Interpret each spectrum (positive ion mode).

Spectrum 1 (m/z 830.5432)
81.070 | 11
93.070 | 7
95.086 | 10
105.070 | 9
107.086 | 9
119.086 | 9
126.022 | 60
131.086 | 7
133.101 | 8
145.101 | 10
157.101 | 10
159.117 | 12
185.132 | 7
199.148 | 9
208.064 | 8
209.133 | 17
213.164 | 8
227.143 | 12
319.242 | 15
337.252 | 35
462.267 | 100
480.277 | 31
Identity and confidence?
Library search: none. Formula: undetermined. By mass alone: 159.117 C12H15+, 157.101 C12H13+, 145.101 C11H13+, 133.101 C10H13+, 131.086 C10H11+, 119.086 C9H11+, 107.086 C8H11+, 105.070 C8H9+, 95.086 C7H11+, 93.070 C7H9+, 81.070 C6H9+. It comes off at 2.8 min.

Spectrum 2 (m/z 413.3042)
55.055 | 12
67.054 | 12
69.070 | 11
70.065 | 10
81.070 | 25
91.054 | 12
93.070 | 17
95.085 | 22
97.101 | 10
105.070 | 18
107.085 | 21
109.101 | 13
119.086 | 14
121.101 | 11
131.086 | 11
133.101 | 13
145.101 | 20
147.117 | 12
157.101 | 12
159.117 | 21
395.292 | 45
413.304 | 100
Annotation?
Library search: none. Formula: undetermined. By mass alone: 159.117 C12H15+, 157.101 C12H13+, 147.117 C11H15+, 145.101 C11H13+, 133.101 C10H13+, 131.086 C10H11+, 121.101 C9H13+, 119.086 C9H11+, 109.101 C8H13+, 107.085 C8H11+, 105.070 C8H9+, 97.101 C7H13+, 95.085 C7H11+, 93.070 C7H9+, 91.054 C7H7+, 81.070 C6H9+, 70.065 C4H8N+, 69.070 C5H9+, 67.054 C5H7+, 55.055 C4H7+. Often a marker: 91.054 (benzyl or tropylium), 70.065 (proline immonium); isomers are possible. It comes off at 2.8 min.

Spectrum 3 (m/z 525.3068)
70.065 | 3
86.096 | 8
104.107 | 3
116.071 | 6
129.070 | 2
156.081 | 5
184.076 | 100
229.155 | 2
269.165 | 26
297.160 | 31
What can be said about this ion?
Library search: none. Candidate ion formulas, none certain: C29H41N4O5+, score 0.40. By mass alone: 156.081 C11H10N+, 116.071 C5H10NO2+, 86.096 C5H12N+. It comes off at 2.9 min.

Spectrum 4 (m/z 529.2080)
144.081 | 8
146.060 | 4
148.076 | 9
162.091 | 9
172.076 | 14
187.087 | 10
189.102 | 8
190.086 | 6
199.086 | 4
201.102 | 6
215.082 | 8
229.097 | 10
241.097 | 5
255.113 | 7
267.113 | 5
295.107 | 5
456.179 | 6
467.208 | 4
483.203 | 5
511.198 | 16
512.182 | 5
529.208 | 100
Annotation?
Ion C29H29N4O6+, likely [M+H]+ of C29H28N4O6; structure open. It comes off at 2.9 min.
Fragment ions: m/z 529.208 precursor; m/z 512.182 C29H26N3O6+ (loss of NH3); m/z 511.198 C29H27N4O5+ (loss of H2O); m/z 483.203 C28H27N4O4+ (loss of CH2O2); m/z 467.208 C28H27N4O3+ (loss of CH2O3); m/z 295.107 C17H15N2O3+; m/z 267.113 C16H15N2O2+; m/z 255.113 C15H15N2O2+; m/z 241.097 C14H13N2O2+; m/z 229.097 C13H13N2O2+; m/z 215.082 C12H11N2O2+; m/z 201.102 C12H13N2O+; m/z 199.086 C12H11N2O+; m/z 190.086 C11H12NO2+; m/z 189.102 C11H13N2O+; m/z 187.087 C11H11N2O+; m/z 172.076 C11H10NO+; m/z 162.091 C10H12NO+; m/z 148.076 C9H10NO+; m/z 146.060 C9H8NO+; m/z 144.081 C10H10N+

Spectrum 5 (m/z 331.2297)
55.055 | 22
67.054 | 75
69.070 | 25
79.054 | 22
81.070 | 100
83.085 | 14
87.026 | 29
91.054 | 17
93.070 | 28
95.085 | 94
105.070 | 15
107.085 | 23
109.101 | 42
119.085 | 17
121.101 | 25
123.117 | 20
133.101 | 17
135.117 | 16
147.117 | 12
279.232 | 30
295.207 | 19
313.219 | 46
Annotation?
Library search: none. Candidate ion formulas, none certain: C18H35O3S+, score 0.72. Under C18H35O3S+: main product ions: 313.219 C18H33O2S+, 279.232 C18H31O2+, 147.117 C11H15+, 135.117 C10H15+, 133.101 C10H13+, 123.117 C9H15+, 121.101 C9H13+, 119.085 C9H11+, 109.101 C8H13+, 107.085 C8H11+, 105.070 C8H9+, 95.085 C7H11+, 93.070 C7H9+, 91.054 C7H7+, 87.026 C4H7S+, 83.085 C6H11+, 81.070 C6H9+, 79.054 C6H7+, 69.070 C5H9+, 67.054 C5H7+, 55.055 C4H7+. Neutral losses: H2O to 313.219. It comes off at 2.9 min.

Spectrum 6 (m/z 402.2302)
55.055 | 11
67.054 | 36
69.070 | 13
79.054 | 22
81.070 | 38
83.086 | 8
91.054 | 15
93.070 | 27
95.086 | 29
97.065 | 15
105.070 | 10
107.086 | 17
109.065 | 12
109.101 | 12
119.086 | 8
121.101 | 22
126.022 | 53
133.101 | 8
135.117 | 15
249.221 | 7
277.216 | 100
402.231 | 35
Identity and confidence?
Tentatively the lipid FA 18:3;O amide of taurine (C20H35NO5S, [M+H]+). It comes off at 2.9 min.
Fragment ions: m/z 402.231 precursor; m/z 277.216 C18H29O2+; m/z 249.221 C17H29O+; m/z 135.117 C10H15+; m/z 133.101 C10H13+; m/z 126.022 C2H8NO3S+; m/z 121.101 C9H13+; m/z 119.086 C9H11+; m/z 109.101 C8H13+; m/z 109.065 C7H9O+; m/z 107.086 C8H11+; m/z 105.070 C8H9+; m/z 97.065 C6H9O+; m/z 95.086 C7H11+; m/z 93.070 C7H9+; m/z 91.054 C7H7+; m/z 83.086 C6H11+; m/z 81.070 C6H9+; m/z 79.054 C6H7+; m/z 69.070 C5H9+; m/z 67.054 C5H7+; m/z 55.055 C4H7+

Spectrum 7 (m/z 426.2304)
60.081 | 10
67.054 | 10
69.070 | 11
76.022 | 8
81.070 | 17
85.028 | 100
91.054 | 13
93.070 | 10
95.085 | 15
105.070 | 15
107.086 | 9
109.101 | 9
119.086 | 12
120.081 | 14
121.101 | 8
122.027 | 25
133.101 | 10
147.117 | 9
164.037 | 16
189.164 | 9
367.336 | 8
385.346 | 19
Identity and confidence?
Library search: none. Candidate ion formulas, none certain: C22H36NO5S+, score 0.80. Under C22H36NO5S+: fragment formulas: 189.164 C14H21+, 164.037 C5H10NO3S+, 147.117 C11H15+, 133.101 C10H13+, 122.027 C3H8NO2S+, 121.101 C9H13+, 120.081 C8H10N+, 119.086 C9H11+, 109.101 C8H13+, 107.086 C8H11+, 105.070 C8H9+, 95.085 C7H11+, 93.070 C7H9+, 91.054 C7H7+, 85.028 C4H5O2+, 81.070 C6H9+, 76.022 C2H6NS+, 69.070 C5H9+, 67.054 C5H7+, 60.081 C3H10N+. It comes off at 3.0 min.

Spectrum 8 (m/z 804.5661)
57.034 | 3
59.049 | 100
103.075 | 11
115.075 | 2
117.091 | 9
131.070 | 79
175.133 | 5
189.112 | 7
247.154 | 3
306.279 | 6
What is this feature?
Tentative composition C39H82NO15+. It comes off at 3.0 min.
Fragment ions: m/z 306.279 C20H36NO+; m/z 189.112 C9H17O4+; m/z 175.133 C9H19O3+; m/z 131.070 C6H11O3+; m/z 117.091 C6H13O2+; m/z 103.075 C5H11O2+; m/z 59.049 C3H7O+
Structure candidates for C39H78O15 [M+NH4]+, most likely first: CC(O)COC(C)COC(C)COC(C)COC(C)COC(C)COC(C)COC(C)COC(C)COC(C)COC(C)COC(C)COC(C)C(=O)O (in silico) (0.11); CC(O)COC(C)COC(C)COC(C)COC(C)COC(C)COC(C)COC(C)COC(C)COC(C)COC(C)COC(C)COCCC(=O)O (0.06); other (0.83)

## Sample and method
Source: Mus musculus
Instrument: Q Exactive
Treatment: uninfected control
Time: 89 days post infection
Method: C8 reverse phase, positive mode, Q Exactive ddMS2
Material: small intestine contents
Project: Mice GIMap Small-Intestine Positive
MassIVE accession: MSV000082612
